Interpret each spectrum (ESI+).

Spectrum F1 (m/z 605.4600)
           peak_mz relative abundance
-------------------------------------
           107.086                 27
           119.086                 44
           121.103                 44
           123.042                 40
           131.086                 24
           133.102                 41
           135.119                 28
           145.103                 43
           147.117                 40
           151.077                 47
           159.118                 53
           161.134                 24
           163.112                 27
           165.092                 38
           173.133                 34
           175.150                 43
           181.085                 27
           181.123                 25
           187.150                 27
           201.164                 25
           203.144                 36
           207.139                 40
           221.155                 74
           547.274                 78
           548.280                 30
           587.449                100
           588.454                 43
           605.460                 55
Tentative composition C40H61O4+. Estimated probability 0.89. tR 8.9 min.
Peaks:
- m/z 587.449 C40H59O3+
- m/z 221.155 C14H21O2+
- m/z 207.139 C13H19O2+
- m/z 203.144 C14H19O+
- m/z 201.164 C15H21+
- m/z 187.150 C14H19+
- m/z 181.123 C11H17O2+
- m/z 175.150 C13H19+
- m/z 173.133 C13H17+
- m/z 165.092 C10H13O2+
- m/z 163.112 C11H15O+
- m/z 161.134 C12H17+
- m/z 159.118 C12H15+
- m/z 151.077 C9H11O2+
- m/z 147.117 C11H15+
- m/z 145.103 C11H13+
- m/z 135.119 C10H15+
- m/z 133.102 C10H13+
- m/z 131.086 C10H11+
- m/z 121.103 C9H13+
- m/z 119.086 C9H11+
- m/z 107.086 C8H11+

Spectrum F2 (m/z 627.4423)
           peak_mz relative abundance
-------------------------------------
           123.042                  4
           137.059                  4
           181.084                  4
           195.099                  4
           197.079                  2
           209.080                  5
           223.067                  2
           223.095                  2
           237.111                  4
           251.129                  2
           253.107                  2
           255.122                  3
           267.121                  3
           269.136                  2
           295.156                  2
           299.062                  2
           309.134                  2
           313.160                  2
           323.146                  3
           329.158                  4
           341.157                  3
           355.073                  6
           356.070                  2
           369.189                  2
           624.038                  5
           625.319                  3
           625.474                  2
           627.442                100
Ion C40H60NaO4+, likely [M+Na]+ of C40H60O4; structure open. Another ion of the same compound would help confirm this. Estimated probability 0.82. tR 8.9 min.
Peaks:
- m/z 627.442 precursor
- m/z 369.189 C24H26NaO2+
- m/z 329.158 C23H21O2+
- m/z 269.136 C21H17+
- m/z 267.121 C21H15+
- m/z 223.095 C10H16NaO4+

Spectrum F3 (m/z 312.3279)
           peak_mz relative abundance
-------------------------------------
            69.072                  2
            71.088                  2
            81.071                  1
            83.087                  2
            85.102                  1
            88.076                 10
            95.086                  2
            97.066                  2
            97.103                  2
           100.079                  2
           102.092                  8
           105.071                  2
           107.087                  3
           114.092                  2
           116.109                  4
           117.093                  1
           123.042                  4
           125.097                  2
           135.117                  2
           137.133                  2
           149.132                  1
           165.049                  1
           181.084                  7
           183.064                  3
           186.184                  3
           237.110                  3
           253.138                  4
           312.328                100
Tentatively Icosanamide, CCCCCCCCCCCCCCCCCCCC(N)=O or a related isomer (C20H41NO, [M+H]+). Estimated probability 0.50. tR 9.1 min.
Peaks:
- m/z 312.328 precursor
- m/z 186.184 C11H24NO+
- m/z 149.132 C11H17+
- m/z 137.133 C10H17+
- m/z 135.117 C10H15+
- m/z 125.097 C8H13O+
- m/z 116.109 C6H14NO+
- m/z 114.092 C6H12NO+
- m/z 107.087 C8H11+
- m/z 102.092 C5H12NO+
- m/z 97.103 C7H13+
- m/z 97.066 C6H9O+
- m/z 95.086 C7H11+
- m/z 88.076 C4H10NO+
- m/z 85.102 C6H13+
- m/z 83.087 C6H11+
- m/z 81.071 C6H9+
- m/z 69.072 C5H9+
Ranked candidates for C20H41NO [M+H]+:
- 0.40 Icosanamide, CCCCCCCCCCCCCCCCCCCC(N)=O
- 0.60 something else

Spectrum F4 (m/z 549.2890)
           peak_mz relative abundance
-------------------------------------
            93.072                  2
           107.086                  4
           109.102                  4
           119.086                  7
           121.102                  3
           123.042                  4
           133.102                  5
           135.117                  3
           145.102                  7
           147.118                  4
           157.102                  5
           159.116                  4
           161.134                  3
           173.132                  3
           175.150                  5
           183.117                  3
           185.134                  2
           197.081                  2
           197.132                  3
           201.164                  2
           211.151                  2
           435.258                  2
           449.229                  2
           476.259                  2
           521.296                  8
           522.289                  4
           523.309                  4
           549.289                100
Losses from the precursor: CO to 521.296. By mass alone: 93.072 C7H9+. Tentative formulas, best first: C33H41O7+, score 0.35. tR 9.1 min.

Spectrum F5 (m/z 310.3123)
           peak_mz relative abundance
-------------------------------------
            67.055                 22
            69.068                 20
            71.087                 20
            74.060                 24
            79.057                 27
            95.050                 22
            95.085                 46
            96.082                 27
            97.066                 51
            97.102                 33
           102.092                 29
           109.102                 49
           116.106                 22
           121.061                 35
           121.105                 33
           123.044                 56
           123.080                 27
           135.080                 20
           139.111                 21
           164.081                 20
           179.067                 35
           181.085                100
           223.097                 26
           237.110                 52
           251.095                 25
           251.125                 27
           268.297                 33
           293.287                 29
Tentative composition C20H40NO+. A better scan would help confirm this. tR 9.2 min.

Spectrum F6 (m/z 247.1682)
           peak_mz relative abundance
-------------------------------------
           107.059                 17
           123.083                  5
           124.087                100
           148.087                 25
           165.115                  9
Tentative composition C12H19N6+. Estimated probability 0.74. tR 9.2 min.
Peaks:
- m/z 165.115 C8H13N4+
- m/z 148.087 C8H10N3+
- m/z 124.087 C6H10N3+

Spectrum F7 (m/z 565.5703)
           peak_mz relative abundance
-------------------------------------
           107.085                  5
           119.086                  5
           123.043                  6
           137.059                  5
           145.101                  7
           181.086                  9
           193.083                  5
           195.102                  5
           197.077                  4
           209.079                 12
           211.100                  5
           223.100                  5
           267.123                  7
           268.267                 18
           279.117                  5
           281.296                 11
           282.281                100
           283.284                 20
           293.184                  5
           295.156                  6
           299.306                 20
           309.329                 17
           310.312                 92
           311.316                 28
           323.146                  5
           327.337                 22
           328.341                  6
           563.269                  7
Tentatively N-[2-(hexadecanoylamino)ethyl]octadecanamide, CCCCCCCCCCCCCCCCCC(=O)NCCNC(=O)CCCCCCCCCCCCCCC or a related isomer (C36H72N2O2, [M+H]+). Estimated probability 0.70. tR 9.2 min.
Peaks:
- m/z 327.337 C20H43N2O+
- m/z 310.312 C20H40NO+
- m/z 309.329 C20H41N2+
- m/z 299.306 C18H39N2O+
- m/z 282.281 C18H36NO+
- m/z 281.296 C18H37N2+
- m/z 268.267 C17H34NO+
- m/z 145.101 C11H13+
- m/z 119.086 C9H11+
- m/z 107.085 C8H11+
Ranked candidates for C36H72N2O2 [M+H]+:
- 0.70 N-[2-(hexadecanoylamino)ethyl]octadecanamide, CCCCCCCCCCCCCCCCCC(=O)NCCNC(=O)CCCCCCCCCCCCCCC
- 0.30 something else

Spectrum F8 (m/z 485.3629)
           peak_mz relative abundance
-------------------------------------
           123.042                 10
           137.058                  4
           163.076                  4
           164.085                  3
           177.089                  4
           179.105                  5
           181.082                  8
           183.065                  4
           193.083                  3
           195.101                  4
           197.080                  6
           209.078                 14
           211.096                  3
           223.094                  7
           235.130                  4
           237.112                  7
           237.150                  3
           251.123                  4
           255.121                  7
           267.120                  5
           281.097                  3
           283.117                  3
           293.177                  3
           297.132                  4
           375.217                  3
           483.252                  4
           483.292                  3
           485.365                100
Tentative composition C29H50NaO4+. Another ion of the same compound would help confirm this. Estimated probability 0.81. tR 9.3 min.
Peaks:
- m/z 485.365 precursor
- m/z 235.130 C12H20NaO3+
- m/z 223.094 C10H16NaO4+
- m/z 193.083 C9H14NaO3+
- m/z 179.105 C9H16NaO2+
- m/z 177.089 C9H14NaO2+

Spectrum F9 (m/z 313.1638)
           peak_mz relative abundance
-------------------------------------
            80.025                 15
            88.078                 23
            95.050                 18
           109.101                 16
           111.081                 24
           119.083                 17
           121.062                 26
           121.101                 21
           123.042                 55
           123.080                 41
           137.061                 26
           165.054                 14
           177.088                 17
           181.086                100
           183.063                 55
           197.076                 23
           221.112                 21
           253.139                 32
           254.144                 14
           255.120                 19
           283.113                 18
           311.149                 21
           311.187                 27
Ion C14H26NaO6+, likely [M+Na]+ of C14H26O6; structure open. Estimated probability 0.73. tR 9.3 min.
Peaks:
- m/z 183.063 C7H12NaO4+
- m/z 177.088 C9H14NaO2+
- m/z 121.062 C6H10NaO+
- m/z 95.050 C6H7O+

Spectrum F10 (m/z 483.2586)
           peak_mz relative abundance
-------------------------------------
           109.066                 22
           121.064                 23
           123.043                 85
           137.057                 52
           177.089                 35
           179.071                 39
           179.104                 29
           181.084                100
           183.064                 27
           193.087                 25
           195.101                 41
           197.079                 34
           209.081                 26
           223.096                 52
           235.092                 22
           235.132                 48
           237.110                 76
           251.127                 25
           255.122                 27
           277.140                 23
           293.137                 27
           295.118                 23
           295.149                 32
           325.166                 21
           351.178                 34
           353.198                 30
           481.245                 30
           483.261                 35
Tentative composition C23H40NaO9+. A better scan would help confirm this. Estimated probability 0.71. tR 9.3 min.
Peaks:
- m/z 483.261 precursor
- m/z 351.178 C17H28NaO6+
- m/z 295.118 C13H20NaO6+
- m/z 293.137 C14H22NaO5+
- m/z 277.140 C14H22NaO4+
- m/z 183.064 C7H12NaO4+
- m/z 179.104 C9H16NaO2+
- m/z 177.089 C9H14NaO2+
- m/z 109.066 C7H9O+

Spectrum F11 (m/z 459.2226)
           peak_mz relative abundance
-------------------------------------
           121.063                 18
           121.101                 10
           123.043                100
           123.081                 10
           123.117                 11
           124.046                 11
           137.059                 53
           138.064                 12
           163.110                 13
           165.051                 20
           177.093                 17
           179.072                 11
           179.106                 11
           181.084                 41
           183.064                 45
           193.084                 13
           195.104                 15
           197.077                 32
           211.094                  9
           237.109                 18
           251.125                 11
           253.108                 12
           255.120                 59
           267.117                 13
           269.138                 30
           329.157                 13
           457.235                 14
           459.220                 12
Tentative composition C20H36NaO10+. Another ion of the same compound would help confirm this. Estimated probability 0.79. tR 9.4 min.
Peaks:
- m/z 459.220 precursor
- m/z 329.157 C14H26NaO7+
- m/z 253.108 C11H18NaO5+
- m/z 251.125 C12H20NaO4+
- m/z 211.094 C9H16NaO4+
- m/z 193.084 C9H14NaO3+
- m/z 183.064 C7H12NaO4+
- m/z 177.093 C11H13O2+
- m/z 165.051 C7H10NaO3+
- m/z 163.110 C9H16NaO+
- m/z 123.081 C8H11O+
- m/z 121.063 C6H10NaO+

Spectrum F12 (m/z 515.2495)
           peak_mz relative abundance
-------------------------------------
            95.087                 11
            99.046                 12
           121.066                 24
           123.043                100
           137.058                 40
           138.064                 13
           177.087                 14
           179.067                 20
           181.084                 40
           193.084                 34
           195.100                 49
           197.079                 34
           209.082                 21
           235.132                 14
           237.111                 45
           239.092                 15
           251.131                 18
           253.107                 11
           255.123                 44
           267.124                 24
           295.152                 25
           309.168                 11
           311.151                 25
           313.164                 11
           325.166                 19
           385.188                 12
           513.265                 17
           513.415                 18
Ion C23H40NaO11+, likely [M+Na]+ of C23H40O11; structure open. Estimated probability 0.71. tR 9.4 min.
Peaks:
- m/z 295.152 C14H24NaO5+
- m/z 251.131 C14H19O4+
- m/z 193.084 C9H14NaO3+
- m/z 121.066 C8H9O+
- m/z 99.046 C5H7O2+
- m/z 95.087 C7H11+

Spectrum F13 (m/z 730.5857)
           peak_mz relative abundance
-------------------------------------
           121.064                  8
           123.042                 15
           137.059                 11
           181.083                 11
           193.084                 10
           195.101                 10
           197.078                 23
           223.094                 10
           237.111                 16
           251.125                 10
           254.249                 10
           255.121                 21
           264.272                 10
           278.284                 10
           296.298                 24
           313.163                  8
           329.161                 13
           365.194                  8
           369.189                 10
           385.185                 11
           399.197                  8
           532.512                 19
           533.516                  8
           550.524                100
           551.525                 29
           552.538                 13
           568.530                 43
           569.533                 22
Probably HexCer 35:1;O3, C41H79NO9, as [M+H]+. Estimated probability 0.88. tR 9.5 min.
Peaks:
- m/z 569.533 C39H69O2+
- m/z 568.530 C35H70NO4+
- m/z 552.538 C35H70NO3+
- m/z 550.524 C35H68NO3+
- m/z 532.512 C35H66NO2+
- m/z 329.161 C16H25O7+
- m/z 296.298 C19H38NO+
- m/z 278.284 C19H36N+
- m/z 264.272 C18H34N+
- m/z 254.249 C16H32NO+
- m/z 121.064 C8H9O+

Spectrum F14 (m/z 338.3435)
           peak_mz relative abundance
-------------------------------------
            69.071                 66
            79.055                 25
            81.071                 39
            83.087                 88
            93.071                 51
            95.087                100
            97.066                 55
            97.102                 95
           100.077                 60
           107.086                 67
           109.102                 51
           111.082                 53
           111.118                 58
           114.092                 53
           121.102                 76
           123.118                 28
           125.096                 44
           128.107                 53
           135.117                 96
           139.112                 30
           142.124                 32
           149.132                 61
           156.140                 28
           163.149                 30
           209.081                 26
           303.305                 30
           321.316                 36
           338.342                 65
Ion C22H44NO+, likely [M+H]+ of C22H43NO; structure open. Estimated probability 0.95. tR 9.6 min.
Peaks:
- m/z 338.342 precursor
- m/z 321.316 C22H41O+
- m/z 303.305 C22H39+
- m/z 163.149 C12H19+
- m/z 156.140 C9H18NO+
- m/z 149.132 C11H17+
- m/z 142.124 C8H16NO+
- m/z 139.112 C9H15O+
- m/z 135.117 C10H15+
- m/z 128.107 C7H14NO+
- m/z 125.096 C8H13O+
- m/z 123.118 C9H15+
- m/z 121.102 C9H13+
- m/z 114.092 C6H12NO+
- m/z 111.118 C8H15+
- m/z 111.082 C7H11O+
- m/z 109.102 C8H13+
- m/z 107.086 C8H11+
- m/z 100.077 C5H10NO+
- m/z 97.102 C7H13+
- m/z 97.066 C6H9O+
- m/z 95.087 C7H11+
- m/z 93.071 C7H9+
- m/z 83.087 C6H11+
- m/z 81.071 C6H9+
- m/z 79.055 C6H7+
- m/z 69.071 C5H9+

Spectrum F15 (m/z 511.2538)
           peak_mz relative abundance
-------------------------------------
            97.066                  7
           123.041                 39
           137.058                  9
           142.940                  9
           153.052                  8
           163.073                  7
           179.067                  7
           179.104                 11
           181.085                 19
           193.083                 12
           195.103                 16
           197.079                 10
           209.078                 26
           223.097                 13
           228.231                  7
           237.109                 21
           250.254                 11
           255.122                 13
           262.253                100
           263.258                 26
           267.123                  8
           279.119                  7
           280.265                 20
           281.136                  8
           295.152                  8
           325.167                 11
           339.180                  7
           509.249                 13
No confident match or formula. tR 9.7 min.

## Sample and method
Source: Ceratotherium simum simum
Instrument: maXis
Preparation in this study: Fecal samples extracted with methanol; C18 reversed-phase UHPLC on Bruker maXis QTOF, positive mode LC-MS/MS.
Material: feces
Method: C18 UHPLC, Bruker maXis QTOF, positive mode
Extract: methanol
Dataset: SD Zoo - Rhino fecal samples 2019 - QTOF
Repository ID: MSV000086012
